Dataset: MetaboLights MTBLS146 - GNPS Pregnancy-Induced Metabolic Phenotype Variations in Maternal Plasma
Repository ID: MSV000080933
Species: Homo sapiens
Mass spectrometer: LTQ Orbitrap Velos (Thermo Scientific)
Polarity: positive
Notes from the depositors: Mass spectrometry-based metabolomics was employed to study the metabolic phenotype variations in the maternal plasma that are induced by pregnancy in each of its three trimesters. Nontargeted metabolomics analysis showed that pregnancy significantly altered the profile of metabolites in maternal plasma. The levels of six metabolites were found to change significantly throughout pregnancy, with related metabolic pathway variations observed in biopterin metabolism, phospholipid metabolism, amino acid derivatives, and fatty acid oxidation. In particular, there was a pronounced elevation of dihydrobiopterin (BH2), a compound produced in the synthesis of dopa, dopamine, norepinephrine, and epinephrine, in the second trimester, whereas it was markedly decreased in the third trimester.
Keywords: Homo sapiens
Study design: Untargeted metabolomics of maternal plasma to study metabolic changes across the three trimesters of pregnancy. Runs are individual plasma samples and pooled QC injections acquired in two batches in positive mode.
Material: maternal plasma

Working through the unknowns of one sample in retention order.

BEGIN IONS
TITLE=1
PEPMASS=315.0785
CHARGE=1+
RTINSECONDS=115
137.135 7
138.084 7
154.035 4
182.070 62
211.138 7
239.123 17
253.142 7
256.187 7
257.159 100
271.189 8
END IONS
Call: Ion formula probably C10H16N2NaO8+. A better scan would help confirm this. Some main peaks are unassigned, so the spectrum may be mixed.

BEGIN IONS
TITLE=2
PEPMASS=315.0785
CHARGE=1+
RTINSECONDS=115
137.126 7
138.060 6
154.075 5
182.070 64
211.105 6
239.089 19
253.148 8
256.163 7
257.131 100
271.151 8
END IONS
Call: Ion formula probably C10H16N2NaO8+. A better scan would help confirm this. Some main peaks are unassigned, so the spectrum may be mixed.

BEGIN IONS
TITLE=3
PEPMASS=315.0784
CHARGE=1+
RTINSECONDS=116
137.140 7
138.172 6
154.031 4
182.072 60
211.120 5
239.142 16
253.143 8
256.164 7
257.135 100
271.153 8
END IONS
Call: Ion formula probably C10H16N2NaO8+. A better scan would help confirm this. Some main peaks are unassigned, so the spectrum may be mixed.

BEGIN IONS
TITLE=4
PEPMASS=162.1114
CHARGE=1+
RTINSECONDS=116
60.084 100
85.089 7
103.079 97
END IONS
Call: Ion formula probably C7H16NO3+. A better scan would help confirm this. Some main peaks are unassigned, so the spectrum may be mixed.

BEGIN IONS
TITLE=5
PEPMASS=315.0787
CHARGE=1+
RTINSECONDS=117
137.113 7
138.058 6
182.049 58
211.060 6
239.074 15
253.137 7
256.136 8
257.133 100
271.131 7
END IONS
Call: Composition C10H16N2NaO8+; not identified further. A better scan would help confirm this. Some main peaks are unassigned, so the spectrum may be mixed.

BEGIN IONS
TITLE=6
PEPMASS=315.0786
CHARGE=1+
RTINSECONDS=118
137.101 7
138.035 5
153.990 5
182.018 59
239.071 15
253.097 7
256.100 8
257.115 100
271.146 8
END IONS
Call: Composition C10H16N2NaO8+; not identified further. A better scan would help confirm this. Some main peaks are unassigned, so the spectrum may be mixed.

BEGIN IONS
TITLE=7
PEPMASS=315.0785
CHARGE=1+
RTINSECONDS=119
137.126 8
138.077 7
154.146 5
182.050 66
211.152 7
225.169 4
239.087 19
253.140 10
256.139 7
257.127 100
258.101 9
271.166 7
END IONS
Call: Composition C10H16N2NaO8+; not identified further. A better scan would help confirm this. Some main peaks are unassigned, so the spectrum may be mixed.

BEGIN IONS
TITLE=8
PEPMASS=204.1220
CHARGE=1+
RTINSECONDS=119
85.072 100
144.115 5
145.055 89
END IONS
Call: Ion formula probably C9H18NO4+. A better scan would help confirm this. Some main peaks are unassigned, so the spectrum may be mixed.

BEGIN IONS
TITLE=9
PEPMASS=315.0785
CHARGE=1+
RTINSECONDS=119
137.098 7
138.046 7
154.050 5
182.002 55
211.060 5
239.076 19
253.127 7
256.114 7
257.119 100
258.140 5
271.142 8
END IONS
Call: Composition C10H16N2NaO8+; not identified further. A better scan would help confirm this. Some main peaks are unassigned, so the spectrum may be mixed.

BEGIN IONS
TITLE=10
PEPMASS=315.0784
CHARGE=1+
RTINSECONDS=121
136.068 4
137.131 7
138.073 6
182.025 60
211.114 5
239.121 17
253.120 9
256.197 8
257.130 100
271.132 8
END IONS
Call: Ion formula probably C10H16N2NaO8+. A better scan would help confirm this. Some main peaks are unassigned, so the spectrum may be mixed.

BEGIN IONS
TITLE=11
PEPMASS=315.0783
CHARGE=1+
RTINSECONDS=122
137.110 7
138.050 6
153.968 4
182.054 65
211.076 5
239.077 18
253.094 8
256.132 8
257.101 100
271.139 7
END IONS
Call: Ion formula probably C10H16N2NaO8+. A better scan would help confirm this. Some main peaks are unassigned, so the spectrum may be mixed.

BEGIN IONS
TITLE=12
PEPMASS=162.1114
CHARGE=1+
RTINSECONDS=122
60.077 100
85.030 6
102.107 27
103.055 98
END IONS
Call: Ion formula probably C7H16NO3+. A better scan would help confirm this. Some main peaks are unassigned, so the spectrum may be mixed.

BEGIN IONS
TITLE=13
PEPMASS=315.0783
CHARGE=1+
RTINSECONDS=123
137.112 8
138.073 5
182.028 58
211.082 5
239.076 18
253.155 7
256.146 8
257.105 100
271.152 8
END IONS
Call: Ion formula probably C10H16N2NaO8+. A better scan would help confirm this. Some main peaks are unassigned, so the spectrum may be mixed.

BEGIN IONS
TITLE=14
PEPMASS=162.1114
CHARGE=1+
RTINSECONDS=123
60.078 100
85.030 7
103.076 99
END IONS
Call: Ion formula probably C7H16NO3+. A better scan would help confirm this. Some main peaks are unassigned, so the spectrum may be mixed.

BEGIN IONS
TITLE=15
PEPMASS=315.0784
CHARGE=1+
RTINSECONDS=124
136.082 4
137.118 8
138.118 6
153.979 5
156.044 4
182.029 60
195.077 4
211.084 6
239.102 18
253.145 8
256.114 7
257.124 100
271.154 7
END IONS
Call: Ion formula probably C10H16N2NaO8+. A better scan would help confirm this. Some main peaks are unassigned, so the spectrum may be mixed.

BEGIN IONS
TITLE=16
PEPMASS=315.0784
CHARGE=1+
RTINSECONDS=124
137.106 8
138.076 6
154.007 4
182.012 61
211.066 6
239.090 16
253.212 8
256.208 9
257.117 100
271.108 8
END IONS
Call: Ion formula probably C10H16N2NaO8+. A better scan would help confirm this. Some main peaks are unassigned, so the spectrum may be mixed.

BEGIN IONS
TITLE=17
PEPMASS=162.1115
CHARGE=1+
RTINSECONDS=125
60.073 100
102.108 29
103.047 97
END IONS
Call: Ion formula probably C7H16NO3+. A better scan would help confirm this. Some main peaks are unassigned, so the spectrum may be mixed.

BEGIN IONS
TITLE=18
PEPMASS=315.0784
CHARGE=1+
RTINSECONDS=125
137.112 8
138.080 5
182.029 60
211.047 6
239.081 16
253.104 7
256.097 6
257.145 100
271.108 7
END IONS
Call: Ion formula probably C10H16N2NaO8+. A better scan would help confirm this. Some main peaks are unassigned, so the spectrum may be mixed.

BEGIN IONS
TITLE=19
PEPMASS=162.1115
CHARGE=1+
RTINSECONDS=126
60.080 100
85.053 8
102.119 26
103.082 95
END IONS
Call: Ion formula probably C7H16NO3+. A better scan would help confirm this. Some main peaks are unassigned, so the spectrum may be mixed.
